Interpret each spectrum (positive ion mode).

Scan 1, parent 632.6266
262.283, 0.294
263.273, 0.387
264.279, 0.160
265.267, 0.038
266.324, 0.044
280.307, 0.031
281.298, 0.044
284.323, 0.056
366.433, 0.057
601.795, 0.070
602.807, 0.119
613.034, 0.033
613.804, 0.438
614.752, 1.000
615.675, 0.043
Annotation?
Ion formula probably C42H80NO2+. What was isolated is the M+2 isotope of that ion. RT 3857 s.

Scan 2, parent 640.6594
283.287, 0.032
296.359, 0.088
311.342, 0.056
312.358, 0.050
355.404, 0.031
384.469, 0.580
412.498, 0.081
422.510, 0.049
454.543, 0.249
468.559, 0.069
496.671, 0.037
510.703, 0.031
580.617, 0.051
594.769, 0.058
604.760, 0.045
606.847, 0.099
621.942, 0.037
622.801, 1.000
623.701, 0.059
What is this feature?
Ion formula probably C41H86NO3+. This scan alone may not settle the call. RT 3859 s.

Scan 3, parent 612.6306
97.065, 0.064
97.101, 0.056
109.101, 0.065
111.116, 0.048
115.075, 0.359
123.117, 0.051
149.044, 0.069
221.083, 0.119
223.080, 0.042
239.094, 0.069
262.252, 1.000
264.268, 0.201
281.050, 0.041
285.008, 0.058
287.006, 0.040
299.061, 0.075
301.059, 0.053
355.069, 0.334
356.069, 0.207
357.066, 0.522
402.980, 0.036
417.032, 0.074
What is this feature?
Small ions: 123.117 C9H15+, 109.101 C8H13+, 97.101 C7H13+. RT 3867 s.

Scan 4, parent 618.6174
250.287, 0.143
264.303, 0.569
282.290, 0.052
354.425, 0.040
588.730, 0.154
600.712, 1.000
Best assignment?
The ion is C41H80NO2+. This scan alone may not settle the call. Much of the strong signal is not assigned to this ion. RT 3870 s.

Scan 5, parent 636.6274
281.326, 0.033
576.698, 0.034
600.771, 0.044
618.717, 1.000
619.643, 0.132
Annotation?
Ion formula probably C41H82NO3+. Much of the strong signal is not assigned to this ion. RT 3870 s.

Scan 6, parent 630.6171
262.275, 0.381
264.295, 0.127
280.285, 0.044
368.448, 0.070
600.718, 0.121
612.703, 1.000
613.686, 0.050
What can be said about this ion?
The ion is C42H80NO2+. This scan alone may not settle the call. Much of the strong signal is not assigned to this ion. RT 3871 s.

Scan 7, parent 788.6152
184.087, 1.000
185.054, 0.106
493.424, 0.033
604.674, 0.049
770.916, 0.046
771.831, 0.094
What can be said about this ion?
A weak lead: PC 36:1, C44H86NO8P, [M+H]+. Confidence 0.59. RT 3873 s.
Fragment ions: 604.674 = C42H86N+

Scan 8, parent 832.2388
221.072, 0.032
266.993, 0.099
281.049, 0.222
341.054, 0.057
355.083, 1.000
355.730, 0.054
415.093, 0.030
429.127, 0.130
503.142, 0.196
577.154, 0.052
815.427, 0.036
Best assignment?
Likely siloxane background ion. This scan alone may not settle the call. Confidence 0.93. RT 3876 s.

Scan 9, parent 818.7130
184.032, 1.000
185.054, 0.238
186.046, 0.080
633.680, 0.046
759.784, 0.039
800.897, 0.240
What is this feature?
Ion formula probably C46H97N3O6P+. This scan alone may not settle the call. Confidence 0.62. RT 3878 s.

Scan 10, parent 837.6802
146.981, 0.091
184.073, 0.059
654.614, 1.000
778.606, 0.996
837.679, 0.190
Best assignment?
Probably SM 42:1;O2, C47H95N2O6P, as [M+Na]+. Confidence 0.80. RT 3881 s.
Fragment ions: 146.981 = C2H5NaO4P+; 778.606 = C44H86NNaO6P+ (C3H9N lost); 837.679 = precursor

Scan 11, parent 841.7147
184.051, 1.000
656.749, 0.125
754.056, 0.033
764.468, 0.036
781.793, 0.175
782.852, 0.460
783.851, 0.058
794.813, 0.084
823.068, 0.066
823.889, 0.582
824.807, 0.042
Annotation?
Ion formula probably C49H98N2O6P+. This scan alone may not settle the call. RT 3884 s.

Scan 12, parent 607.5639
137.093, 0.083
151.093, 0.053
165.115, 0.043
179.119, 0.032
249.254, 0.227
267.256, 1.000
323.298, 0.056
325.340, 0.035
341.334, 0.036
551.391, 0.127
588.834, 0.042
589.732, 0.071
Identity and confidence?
The ion is C39H75O4+. This scan alone may not settle the call. RT 3886 s.

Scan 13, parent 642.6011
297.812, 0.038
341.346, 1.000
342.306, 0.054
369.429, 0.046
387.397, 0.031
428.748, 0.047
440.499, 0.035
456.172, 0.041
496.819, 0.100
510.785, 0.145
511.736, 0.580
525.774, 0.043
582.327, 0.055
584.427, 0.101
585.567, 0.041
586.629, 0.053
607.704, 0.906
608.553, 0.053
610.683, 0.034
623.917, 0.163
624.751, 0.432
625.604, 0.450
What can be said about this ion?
Ion formula probably C39H80NO5+. Much of the strong signal is not assigned to this ion. RT 3886 s.

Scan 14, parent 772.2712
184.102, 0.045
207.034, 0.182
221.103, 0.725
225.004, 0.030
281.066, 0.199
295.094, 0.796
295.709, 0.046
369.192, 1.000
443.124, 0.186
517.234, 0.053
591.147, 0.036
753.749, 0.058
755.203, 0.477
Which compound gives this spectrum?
Likely siloxane background ion. This scan alone may not settle the call. Confidence 0.93. RT 3887 s.

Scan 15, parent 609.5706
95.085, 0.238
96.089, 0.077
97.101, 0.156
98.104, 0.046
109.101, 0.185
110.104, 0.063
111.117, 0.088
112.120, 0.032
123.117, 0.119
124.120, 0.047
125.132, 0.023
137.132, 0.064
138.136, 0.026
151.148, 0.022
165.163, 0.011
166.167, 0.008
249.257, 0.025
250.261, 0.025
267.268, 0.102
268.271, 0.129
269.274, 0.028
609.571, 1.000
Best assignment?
Ion formula probably C39H75O4+. RT 3890 s.

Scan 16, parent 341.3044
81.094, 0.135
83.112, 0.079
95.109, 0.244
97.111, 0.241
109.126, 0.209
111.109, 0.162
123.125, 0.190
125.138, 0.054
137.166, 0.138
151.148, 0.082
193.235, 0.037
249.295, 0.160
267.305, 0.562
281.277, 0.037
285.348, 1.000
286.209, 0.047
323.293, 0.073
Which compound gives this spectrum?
Ion formula probably C21H41O3+. RT 3891 s.

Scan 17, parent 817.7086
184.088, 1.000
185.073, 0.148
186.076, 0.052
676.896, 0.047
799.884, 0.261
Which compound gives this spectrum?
A weak lead: SM 42:0;O2, C47H97N2O6P, [M+H]+. This scan alone may not settle the call. Confidence 0.52. RT 3895 s.

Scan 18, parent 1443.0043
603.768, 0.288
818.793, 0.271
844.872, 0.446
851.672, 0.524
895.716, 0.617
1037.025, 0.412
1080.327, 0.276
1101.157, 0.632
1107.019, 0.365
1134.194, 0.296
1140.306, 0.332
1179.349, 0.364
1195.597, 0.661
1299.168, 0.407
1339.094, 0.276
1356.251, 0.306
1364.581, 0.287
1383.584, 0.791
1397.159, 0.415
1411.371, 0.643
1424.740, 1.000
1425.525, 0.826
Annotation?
Ion formula probably C79H146NO17P2+. This scan alone may not settle the call. Much of the strong signal is not assigned to this ion. RT 3899 s.

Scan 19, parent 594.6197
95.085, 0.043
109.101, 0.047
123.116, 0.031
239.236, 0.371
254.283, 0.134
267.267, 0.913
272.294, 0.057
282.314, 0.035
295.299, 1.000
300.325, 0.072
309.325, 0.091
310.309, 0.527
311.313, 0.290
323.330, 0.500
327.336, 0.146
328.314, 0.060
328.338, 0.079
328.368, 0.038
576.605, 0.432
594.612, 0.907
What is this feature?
Ion formula probably C39H80NO2+. This scan alone may not settle the call. Confidence 0.61. RT 3906 s.
Fragment ions: 95.085 = C7H11+; 109.101 = C8H13+; 239.236 = C16H31O+; 254.283 = C17H36N+; 267.267 = C18H35O+; 272.294 = C17H38NO+; 295.299 = C20H39O+; 300.325 = C19H42NO+; 310.309 = C20H40NO+; 323.330 = C22H43O+; 576.605 = C39H78NO+ (H2O lost); 594.612 = precursor

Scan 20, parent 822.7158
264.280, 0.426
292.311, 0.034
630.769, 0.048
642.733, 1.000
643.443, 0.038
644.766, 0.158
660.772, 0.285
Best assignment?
The ion is C50H96NO7+. This scan alone may not settle the call. Much of the strong signal is not assigned to this ion. RT 3910 s.

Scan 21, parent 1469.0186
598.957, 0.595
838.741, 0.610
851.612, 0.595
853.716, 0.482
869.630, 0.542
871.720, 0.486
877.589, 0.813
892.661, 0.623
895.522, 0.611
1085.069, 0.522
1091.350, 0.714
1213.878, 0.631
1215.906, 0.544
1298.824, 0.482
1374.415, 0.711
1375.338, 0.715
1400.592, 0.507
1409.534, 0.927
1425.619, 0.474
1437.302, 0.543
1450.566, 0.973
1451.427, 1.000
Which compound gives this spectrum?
Ion formula probably C81H148NO17P2+. Much of the strong signal is not assigned to this ion. RT 3911 s.

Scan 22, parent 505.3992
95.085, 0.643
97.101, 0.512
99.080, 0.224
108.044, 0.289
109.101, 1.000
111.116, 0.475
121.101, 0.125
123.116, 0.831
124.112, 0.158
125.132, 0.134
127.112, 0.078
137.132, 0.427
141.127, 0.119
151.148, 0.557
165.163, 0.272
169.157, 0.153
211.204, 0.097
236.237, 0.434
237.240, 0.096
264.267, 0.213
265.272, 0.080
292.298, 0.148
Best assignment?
Tentative formulas, best first: C30H53N2O4+ (score 0.59, explains 97%). The first would be C30H52N2O4 as [M+H]+. If C30H53N2O4+: fragment formulas: 292.298 C20H38N+, 264.267 C18H34N+, 236.237 C16H30N+, 211.204 C14H27O+, 169.157 C11H21O+, 165.163 C12H21+, 151.148 C11H19+, 141.127 C9H17O+, 137.132 C10H17+, 127.112 C8H15O+, 125.132 C9H17+, 124.112 C8H14N+, 123.116 C9H15+, 121.101 C9H13+, 111.116 C8H15+, 109.101 C8H13+, 108.044 C6H6NO+, 99.080 C6H11O+, 97.101 C7H13+, 95.085 C7H11+. RT 3911 s.

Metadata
Organism: Homo sapiens
Acquired on: LTQ Orbitrap Velos
Method: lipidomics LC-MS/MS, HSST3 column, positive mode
Time: 48 h
Material: primary lung fibroblasts
Treatment: icMERS-CoV infection
Dataset: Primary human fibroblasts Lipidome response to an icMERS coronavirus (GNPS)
